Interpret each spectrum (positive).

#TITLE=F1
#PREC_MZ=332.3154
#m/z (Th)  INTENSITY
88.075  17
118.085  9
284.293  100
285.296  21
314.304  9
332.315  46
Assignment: Likely formula C19H41NO3 ([M+H]+, ion C19H42NO3+). Retention time: 409 s.
Peak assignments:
332.315 precursor
314.304 C19H40NO2+ loss of H2O
284.293 C18H38NO+ loss of CH4O2
118.085 C5H12NO2+
88.075 C4H10NO+
Ranked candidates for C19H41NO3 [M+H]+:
CCCCCCCCCCCCCCC[N+]([O-])(CCO)CCO (in silico): 20%
none of these: 80%

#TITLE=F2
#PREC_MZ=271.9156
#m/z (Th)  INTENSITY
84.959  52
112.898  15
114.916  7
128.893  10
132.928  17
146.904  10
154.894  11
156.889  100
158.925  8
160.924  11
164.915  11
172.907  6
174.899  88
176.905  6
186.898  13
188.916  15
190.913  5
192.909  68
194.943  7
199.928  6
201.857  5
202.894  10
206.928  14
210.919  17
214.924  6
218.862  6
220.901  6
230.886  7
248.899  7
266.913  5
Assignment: Likely inorganic or metal-containing ion. Retention time: 802 s.

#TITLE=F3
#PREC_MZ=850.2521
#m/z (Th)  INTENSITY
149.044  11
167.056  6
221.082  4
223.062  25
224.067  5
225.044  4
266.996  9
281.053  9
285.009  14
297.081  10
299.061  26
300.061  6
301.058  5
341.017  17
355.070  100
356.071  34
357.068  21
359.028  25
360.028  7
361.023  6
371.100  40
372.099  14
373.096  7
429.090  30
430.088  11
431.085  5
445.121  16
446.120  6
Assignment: Likely siloxane background ion. Retention time: 662 s.

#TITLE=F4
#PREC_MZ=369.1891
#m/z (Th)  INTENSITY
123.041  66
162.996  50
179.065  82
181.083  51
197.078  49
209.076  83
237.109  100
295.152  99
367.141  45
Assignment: Likely formula C17H30O7 ([M+Na]+, ion C17H30NaO7+). This scan alone may not settle the call. Retention time: 750 s.
Peak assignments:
237.109 C11H18NaO4+
209.076 C9H14NaO4+
123.041 C5H8NaO2+

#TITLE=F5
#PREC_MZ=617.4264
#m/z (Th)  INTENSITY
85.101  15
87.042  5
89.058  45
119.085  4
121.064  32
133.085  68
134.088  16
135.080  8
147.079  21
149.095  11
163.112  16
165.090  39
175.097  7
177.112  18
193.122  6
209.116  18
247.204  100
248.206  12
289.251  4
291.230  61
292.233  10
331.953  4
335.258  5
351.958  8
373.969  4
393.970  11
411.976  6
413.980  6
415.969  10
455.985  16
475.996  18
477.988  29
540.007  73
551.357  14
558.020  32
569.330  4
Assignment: By mass alone: 89.058 C4H9O2+, 87.042 C4H7O2+, 85.101 C6H13+. Often a marker: 89.058 (polyethylene glycol unit); isomers are possible. Retention time: 461 s.

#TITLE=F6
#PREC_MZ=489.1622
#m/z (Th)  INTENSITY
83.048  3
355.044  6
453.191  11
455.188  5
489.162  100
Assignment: Best ion formula, uncertain: C24H31ClNaO7+. This scan alone may not settle the call. Retention time: 267 s.

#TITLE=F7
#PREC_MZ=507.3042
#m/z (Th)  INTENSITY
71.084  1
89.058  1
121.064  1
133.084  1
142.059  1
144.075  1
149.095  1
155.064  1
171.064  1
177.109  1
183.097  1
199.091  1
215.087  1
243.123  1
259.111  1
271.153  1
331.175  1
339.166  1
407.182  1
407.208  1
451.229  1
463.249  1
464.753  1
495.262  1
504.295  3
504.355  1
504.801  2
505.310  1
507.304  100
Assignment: By mass alone: 144.075 C5H10N3O2+, 142.059 C5H8N3O2+, 89.058 C4H9O2+, 71.084 C5H11+. Often a marker: 89.058 (polyethylene glycol unit); isomers are possible. Retention time: 453 s.

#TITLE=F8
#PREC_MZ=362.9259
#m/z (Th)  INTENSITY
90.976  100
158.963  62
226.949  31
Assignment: Likely inorganic or metal-containing ion. Retention time: 790 s.

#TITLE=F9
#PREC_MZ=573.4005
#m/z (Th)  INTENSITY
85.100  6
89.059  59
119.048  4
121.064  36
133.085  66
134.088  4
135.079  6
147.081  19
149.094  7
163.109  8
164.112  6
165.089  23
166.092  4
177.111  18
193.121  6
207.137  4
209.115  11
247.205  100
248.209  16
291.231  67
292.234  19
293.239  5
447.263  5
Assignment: Tentatively CCCCCCCCCc1ccc(OCCOCCOCCOCCOCCOCCOCCOCCO)cc1 or a related isomer (C31H56O9, [M+H]+). Retention time: 461 s.
Peak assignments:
291.231 C19H31O2+
247.205 C17H27O+
209.115 C12H17O3+
207.137 C13H19O2+
193.121 C12H17O2+
165.089 C10H13O2+
163.109 C11H15O+
149.094 C10H13O+
147.081 C10H11O+
135.079 C9H11O+
121.064 C8H9O+
119.048 C8H7O+
85.100 C6H13+
Ranked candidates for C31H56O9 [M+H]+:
CCCCCCCCCc1ccc(OCCOCCOCCOCCOCCOCCOCCOCCO)cc1: 25%
CCCCCCC(C)(C)c1ccc(OCCOCCOCCOCCOCCOCCOCCOCCO)cc1: 6%
CCC(C)CCC(CC)c1ccc(OCCOCCOCCOCCOCCOCCOCCOCCO)cc1: 3%
none of these: 66%

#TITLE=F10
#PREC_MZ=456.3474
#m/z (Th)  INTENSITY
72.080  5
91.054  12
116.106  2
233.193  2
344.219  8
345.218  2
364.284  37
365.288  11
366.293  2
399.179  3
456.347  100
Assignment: Likely formula C29H46NO3 ([M]+, ion C29H46NO3+). Retention time: 425 s.
Peak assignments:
456.347 precursor
364.284 C22H38NO3+ loss of C7H8
344.219 C21H30NO3+
116.106 C6H14NO+
91.054 C7H7+
72.080 C4H10N+
Ranked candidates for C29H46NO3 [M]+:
CC(C)(C)CC(C)(C)c1ccc(OCCOCCOCC[N+](C)(C)Cc2ccccc2)cc1 (in silico): 21%
none of these: 79%

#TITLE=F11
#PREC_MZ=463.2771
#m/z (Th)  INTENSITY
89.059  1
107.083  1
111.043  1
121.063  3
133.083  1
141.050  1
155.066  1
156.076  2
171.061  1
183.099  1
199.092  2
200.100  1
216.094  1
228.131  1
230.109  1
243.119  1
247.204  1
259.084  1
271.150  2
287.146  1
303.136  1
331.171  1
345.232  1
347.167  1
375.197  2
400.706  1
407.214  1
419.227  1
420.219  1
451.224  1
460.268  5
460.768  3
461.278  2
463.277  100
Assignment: Neutral losses: C4H8 to 407.214. By mass alone: 89.059 C4H9O2+. Often a marker: 89.059 (polyethylene glycol unit); isomers are possible. Retention time: 454 s.

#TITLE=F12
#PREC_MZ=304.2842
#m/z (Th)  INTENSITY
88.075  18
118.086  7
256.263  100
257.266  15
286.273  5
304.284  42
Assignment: Tentatively N,N-bis(2-hydroxyethyl)tridecan-1-amine oxide, CCCCCCCCCCCCC[N+]([O-])(CCO)CCO or a related isomer (C17H37NO3, [M+H]+). Retention time: 371 s.
Peak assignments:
304.284 precursor
286.273 C17H36NO2+ loss of H2O
256.263 C16H34NO+ loss of CH4O2
118.086 C5H12NO2+
88.075 C4H10NO+
Ranked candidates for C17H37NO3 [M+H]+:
N,N-bis(2-hydroxyethyl)tridecan-1-amine oxide, CCCCCCCCCCCCC[N+]([O-])(CCO)CCO: 68%
none of these: 32%

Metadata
Source: Homo sapiens
Mass spectrometer: maXis
Preparation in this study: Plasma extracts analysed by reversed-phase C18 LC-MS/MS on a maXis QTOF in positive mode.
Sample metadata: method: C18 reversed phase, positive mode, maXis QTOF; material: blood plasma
Study: ONR - Human-Plasma - QTOF
